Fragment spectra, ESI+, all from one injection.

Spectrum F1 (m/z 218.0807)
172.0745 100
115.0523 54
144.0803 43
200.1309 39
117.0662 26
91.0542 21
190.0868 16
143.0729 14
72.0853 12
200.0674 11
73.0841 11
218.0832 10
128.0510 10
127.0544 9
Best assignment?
Neutral losses: CO to 190.0868, CH2O2 to 172.0745, C2H2O3 to 144.0803. By mass alone: 127.0544 C10H7+, 91.0542 C7H7+. Possible markers: 91.0542 (benzyl or tropylium). RT = 340 s

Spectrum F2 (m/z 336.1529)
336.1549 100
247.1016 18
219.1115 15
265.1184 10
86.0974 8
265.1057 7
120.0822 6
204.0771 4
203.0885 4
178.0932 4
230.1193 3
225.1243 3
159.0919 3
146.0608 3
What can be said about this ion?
By mass alone: 86.0974 C5H12N+. Possible markers: 86.0974 (leucine or isoleucine immonium). RT = 312 s

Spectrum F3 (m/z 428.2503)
214.1140 100
200.0985 50
215.1344 43
313.1916 40
72.0834 37
197.0905 32
166.0504 24 C8H8NO3+
191.0834 22
186.1165 21
229.1605 18 C16H21O+
169.0959 17
183.0851 16
89.0717 16 C3H9N2O+
120.0470 15
Best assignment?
Ion C19H34N5O6+, likely [M+H]+ of C19H33N5O6; structure open. Likely class: Carboxylic acids and derivatives. This scan alone may not settle the call. Estimated probability 0.91. RT = 339 s.
Possible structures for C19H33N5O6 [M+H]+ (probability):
CC(C)C(N)C(=O)NC(CC(N)=O)C(=O)NC(C(=O)N1CCCC1C(=O)O)C(C)C (in silico), p=0.09
CC(C)C(NC(=O)C(N)CC(N)=O)C(=O)NC(C(=O)N1CCCC1C(=O)O)C(C)C (in silico), p=0.06
something else, p=0.85

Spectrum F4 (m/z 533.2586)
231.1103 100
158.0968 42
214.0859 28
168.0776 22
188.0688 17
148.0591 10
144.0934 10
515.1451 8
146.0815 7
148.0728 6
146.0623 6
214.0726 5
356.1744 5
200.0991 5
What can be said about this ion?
By mass alone: 158.0968 C11H12N+, 146.0815 C6H12NO3+. RT = 337 s

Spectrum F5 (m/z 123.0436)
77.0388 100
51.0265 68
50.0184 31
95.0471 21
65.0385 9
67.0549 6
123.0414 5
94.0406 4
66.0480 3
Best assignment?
Ion formula C7H7O2+; adduct and structure open. RT = 337 s

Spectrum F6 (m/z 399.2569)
187.1067 100 C8H15N2O3+
185.1652 99 C10H21N2O+
116.0720 81
86.0970 69 C5H12N+
213.1597 65 C11H21N2O2+
72.0833 34
70.0680 21
158.0900 15
213.1434 13
69.0741 11
284.2012 10
240.1332 7 C11H18N3O3+
337.1420 6
160.0845 6
Identity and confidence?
Ion C19H35N4O5+, likely [M+H]+ of C19H34N4O5; structure open. Likely class: Polypeptides. Estimated probability 0.98. RT = 333 s.
Possible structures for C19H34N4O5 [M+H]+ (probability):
CCC(C)C(N)C(=O)NC(C(=O)NC(C)C(=O)N1CCCC1C(=O)O)C(C)C (in silico), p=0.06
CC(C)CC(N)C(=O)NC(C(=O)NC(C)C(=O)N1CCCC1C(=O)O)C(C)C (in silico), p=0.06
something else, p=0.88

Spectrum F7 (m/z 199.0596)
140.0452 100
125.0223 78 C6H5O3+ (loss of C3H6O2)
97.0281 35 C5H5O2+
77.0395 35 C6H5+
51.0262 15
95.0486 15 C6H7O+
65.0401 12
181.0463 7
107.0101 7
153.0554 7 C8H9O3+ (loss of CH2O2)
139.0357 6
55.0214 6
108.0173 5
111.0436 5 C6H7O2+ (loss of C3H4O3)
Which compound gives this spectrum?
Ion formula C9H11O5+; adduct and structure open. This scan alone may not settle the call. Estimated probability 0.98. RT = 316 s

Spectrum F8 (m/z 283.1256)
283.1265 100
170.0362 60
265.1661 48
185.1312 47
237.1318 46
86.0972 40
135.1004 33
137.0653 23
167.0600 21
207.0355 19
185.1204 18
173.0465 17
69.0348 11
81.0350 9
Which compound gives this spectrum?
By mass alone: 135.1004 C6H15O3+, 86.0972 C5H12N+, 69.0348 C4H5O+. Possible markers: 86.0972 (leucine or isoleucine immonium). RT = 340 s

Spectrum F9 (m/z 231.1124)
231.1121 100 C13H15N2O2+ precursor
216.0885 27
215.0809 26 C12H11N2O2+ (loss of CH4)
168.0757 5
169.0742 5
200.0568 4
229.0963 4
185.1072 4 C12H13N2+ (loss of CH2O2)
147.0459 4
187.0901 3
184.1008 3
162.0545 3 C9H8NO2+ (loss of C4H7N)
197.0716 3 C12H9N2O+ (loss of CH6O)
214.0898 2
Annotation?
Ion C13H15N2O2+, likely [M+H]+ of C13H14N2O2; structure open. Estimated probability 0.85. RT = 316 s

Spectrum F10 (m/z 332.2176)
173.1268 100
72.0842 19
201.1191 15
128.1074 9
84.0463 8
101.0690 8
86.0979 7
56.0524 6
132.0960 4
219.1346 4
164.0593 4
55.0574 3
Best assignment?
Ion formula C15H30N3O5+; adduct and structure open. This scan alone may not settle the call. RT = 310 s

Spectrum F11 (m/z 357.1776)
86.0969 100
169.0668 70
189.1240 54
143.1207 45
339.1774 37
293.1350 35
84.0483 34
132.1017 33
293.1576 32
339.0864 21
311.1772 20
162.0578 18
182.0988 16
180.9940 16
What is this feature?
By mass alone: 86.0969 C5H12N+. Possible markers: 86.0969 (leucine or isoleucine immonium). RT = 322 s

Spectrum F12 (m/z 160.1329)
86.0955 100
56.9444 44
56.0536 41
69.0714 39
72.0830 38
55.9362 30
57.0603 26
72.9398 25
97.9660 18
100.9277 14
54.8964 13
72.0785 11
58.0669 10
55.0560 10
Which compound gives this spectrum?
Ion formula probably C8H18NO2+. The call may need more than this one scan. Some main peaks are unassigned, so the spectrum may be mixed. RT = 321 s

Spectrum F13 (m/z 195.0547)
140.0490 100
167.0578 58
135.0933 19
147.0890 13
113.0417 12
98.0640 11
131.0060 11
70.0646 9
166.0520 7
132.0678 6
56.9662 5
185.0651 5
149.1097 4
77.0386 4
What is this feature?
Ion formula C12H7N2O+; adduct and structure open. Another ion of the same compound would help confirm this. RT = 341 s

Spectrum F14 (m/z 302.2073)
86.0975 100 C5H12N+
157.1325 87 C8H17N2O+
185.1271 15 C9H17N2O2+
69.0716 7
231.1745 5
72.0835 4
Best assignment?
[M+H]+ of C14H27N3O4; a weak lead is Ala-Ile-Val, CCC(C)C(NC(=O)C(C)N)C(=O)NC(C(=O)O)C(C)C or something close to it. Estimated probability 0.59. RT = 311 s.
Possible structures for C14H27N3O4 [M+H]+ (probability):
Ala-Ile-Val, CCC(C)C(NC(=O)C(C)N)C(=O)NC(C(=O)O)C(C)C, p=0.59
Ala-Leu-Val, CC(C)CC(NC(=O)C(C)N)C(=O)NC(C(=O)O)C(C)C, p=0.06
something else, p=0.35

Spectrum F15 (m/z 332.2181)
173.1274 100 C8H17N2O2+
72.0818 20 C4H10N+
128.1059 15 C7H14NO+
201.1236 15 C9H17N2O3+
74.0615 11
101.0709 10 C4H9N2O+
129.1024 8 C6H13N2O+
132.1030 7 C6H14NO2+
56.0516 7
86.0978 5
55.0590 4
84.0438 4
231.1725 4
110.0983 4
What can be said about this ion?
Ion C15H30N3O5+, likely [M+H]+ of C15H29N3O5; structure open. Estimated probability 0.97. RT = 309 s.
Possible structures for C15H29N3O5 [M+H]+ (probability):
Thr-Val-Leu, CC(C)CC(NC(=O)C(NC(=O)C(N)C(C)O)C(C)C)C(=O)O, p=0.21
Thr-Val-Ile, CCC(C)C(NC(=O)C(NC(=O)C(N)C(C)O)C(C)C)C(=O)O, p=0.09
something else, p=0.70

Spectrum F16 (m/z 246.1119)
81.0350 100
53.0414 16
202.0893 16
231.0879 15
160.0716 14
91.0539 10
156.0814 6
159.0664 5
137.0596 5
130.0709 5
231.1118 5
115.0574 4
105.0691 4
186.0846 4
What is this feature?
Ion formula probably C14H16NO3+. RT = 332 s

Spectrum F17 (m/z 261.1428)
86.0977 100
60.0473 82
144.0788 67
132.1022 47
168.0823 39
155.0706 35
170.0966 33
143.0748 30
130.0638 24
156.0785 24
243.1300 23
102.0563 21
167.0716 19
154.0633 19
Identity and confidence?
Neutral losses: C5H7NO3 to 132.1022. By mass alone: 170.0966 C12H12N+, 86.0977 C5H12N+. Possible markers: 86.0977 (leucine or isoleucine immonium). RT = 339 s

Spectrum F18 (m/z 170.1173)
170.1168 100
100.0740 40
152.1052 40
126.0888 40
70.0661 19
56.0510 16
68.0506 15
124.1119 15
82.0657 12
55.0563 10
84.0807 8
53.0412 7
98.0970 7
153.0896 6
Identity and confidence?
Neutral losses: CH2O2 to 124.1119. By mass alone: 124.1119 C8H14N+, 98.0970 C6H12N+, 84.0807 C5H10N+, 82.0657 C5H8N+, 70.0661 C4H8N+, 68.0506 C4H6N+. Possible markers: 84.0807 (lysine or pipecolate immonium), 70.0661 (proline immonium). RT = 326 s

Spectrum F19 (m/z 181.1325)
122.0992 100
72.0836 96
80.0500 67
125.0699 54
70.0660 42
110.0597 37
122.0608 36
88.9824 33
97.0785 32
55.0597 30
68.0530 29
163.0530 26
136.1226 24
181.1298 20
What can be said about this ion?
Neutral losses: C4H8 to 125.0699. By mass alone: 122.0608 C7H8NO+, 80.0500 C5H6N+, 70.0660 C4H8N+. Possible markers: 70.0660 (proline immonium). RT = 310 s

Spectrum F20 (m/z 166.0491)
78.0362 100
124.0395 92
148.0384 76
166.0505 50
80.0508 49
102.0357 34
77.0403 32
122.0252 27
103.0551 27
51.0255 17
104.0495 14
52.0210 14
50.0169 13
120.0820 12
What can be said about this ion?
Neutral losses: H2O to 148.0384, C2H2O to 124.0395. By mass alone: 104.0495 C7H6N+, 103.0551 C8H7+, 80.0508 C5H6N+. RT = 337 s

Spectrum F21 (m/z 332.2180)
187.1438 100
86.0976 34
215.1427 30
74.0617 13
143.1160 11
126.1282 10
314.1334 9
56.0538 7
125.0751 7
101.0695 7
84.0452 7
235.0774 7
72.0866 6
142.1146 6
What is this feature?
By mass alone: 126.1282 C8H16N+, 86.0976 C5H12N+, 84.0452 C4H6NO+. Possible markers: 86.0976 (leucine or isoleucine immonium). RT = 332 s

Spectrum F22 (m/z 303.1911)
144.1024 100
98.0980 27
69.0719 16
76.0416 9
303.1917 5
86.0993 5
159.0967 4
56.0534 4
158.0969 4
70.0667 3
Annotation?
Tentative formulas, best first: C14H27N2O5+, score 0.17. RT = 330 s

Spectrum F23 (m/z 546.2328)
231.1113 100
158.0966 48 C11H12N+
298.1183 38 C16H16N3O3+
316.1168 17
168.0825 15
146.0648 14
214.0862 14 C13H12NO2+
546.2246 11
130.0634 11
188.0711 10 C11H10NO2+
528.1158 9
229.1529 9
316.1614 7 C12H22N5O5+
144.0812 6 C10H10N+
Which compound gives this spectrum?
Ion C29H32N5O6+, likely [M+H]+ of C29H31N5O6; structure open. Likely class: Carboxylic acids and derivatives. Estimated probability 0.89. RT = 335 s

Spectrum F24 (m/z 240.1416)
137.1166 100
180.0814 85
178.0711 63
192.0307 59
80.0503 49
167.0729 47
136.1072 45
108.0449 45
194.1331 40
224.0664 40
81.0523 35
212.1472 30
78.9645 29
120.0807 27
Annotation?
Ion formula C12H19N2O3+; adduct and structure open. What was isolated is the M+1 isotope of that ion. RT = 336 s

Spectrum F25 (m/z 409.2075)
120.0811 100 C8H10N+
205.0955 92
409.2109 64 C19H29N4O6+ precursor
72.0822 51
297.0610 40
177.0994 37
391.1712 34
304.1618 22
179.0928 20
391.1343 17
306.1738 15
297.0474 15
129.1015 15 C6H13N2O+
235.0967 13 C13H15O4+
Which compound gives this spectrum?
Ion formula probably C19H29N4O6+. Estimated probability 0.68. RT = 310 s.
Possible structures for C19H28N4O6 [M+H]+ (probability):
CC(C)C(NC(=O)C(CO)NC(=O)CNC(=O)C(N)Cc1ccccc1)C(=O)O, p=0.19
CC(C)C(NC(=O)CNC(=O)C(N)Cc1ccccc1)C(=O)NC(CO)C(=O)O (in silico), p=0.03
something else, p=0.78

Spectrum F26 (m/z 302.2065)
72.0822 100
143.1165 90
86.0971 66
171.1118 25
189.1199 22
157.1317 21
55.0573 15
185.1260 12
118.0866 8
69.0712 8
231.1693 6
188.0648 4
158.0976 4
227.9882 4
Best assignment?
By mass alone: 118.0866 C5H12NO2+, 86.0971 C5H12N+, 69.0712 C5H9+. Possible markers: 86.0971 (leucine or isoleucine immonium). RT = 341 s

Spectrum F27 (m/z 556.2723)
231.1105 100
158.0994 70
214.0877 29 C13H12NO2+
441.2240 22
168.0799 17 C12H10N+
188.0755 16
245.1312 15
244.1360 15
154.0656 12 C11H8N+
188.0685 10 C7H6N7+
366.0987 10 C9H16N7O9+
183.1071 8
143.0661 7
538.1760 7
Identity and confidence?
Ion formula probably C23H38N7O9+. The call may need more than this one scan. Estimated probability 0.55. RT = 339 s

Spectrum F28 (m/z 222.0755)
77.0392 100 C6H5+
137.0586 87 C8H9O2+ (loss of C3H3NO2)
135.0440 73 C8H7O2+ (loss of C3H5NO2)
79.0540 51 C6H7+
91.0529 49
163.0781 31
162.0498 31
70.0640 28 C4H8N+
117.0587 26
107.0448 25
121.0204 20
116.0500 20 C8H6N+
87.0477 18
145.0562 18
Identity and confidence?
Ion C11H12NO4+, likely [M+H]+ of C11H11NO4; structure open. Estimated probability 0.81. RT = 322 s

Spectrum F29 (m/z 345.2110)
185.1284 100 C9H17N2O2+
200.1430 40 C14H18N+
86.0962 38 C5H12N+
183.1119 23 C9H15N2O2+
148.0685 21
269.0781 15
72.0798 15 C4H10N+
140.1015 14
214.1194 14 C9H16N3O3+
141.0980 13
273.1236 13
299.0966 12
138.0901 11
282.1247 11
Best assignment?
Ion formula probably C15H29N4O5+. This scan alone may not settle the call. Estimated probability 0.63. RT = 337 s

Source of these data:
Source given for the study: vinegar
Mass spectrometer: Agilent 5977B,  TripleTOF5600
Material: commercial vinegar
Dataset: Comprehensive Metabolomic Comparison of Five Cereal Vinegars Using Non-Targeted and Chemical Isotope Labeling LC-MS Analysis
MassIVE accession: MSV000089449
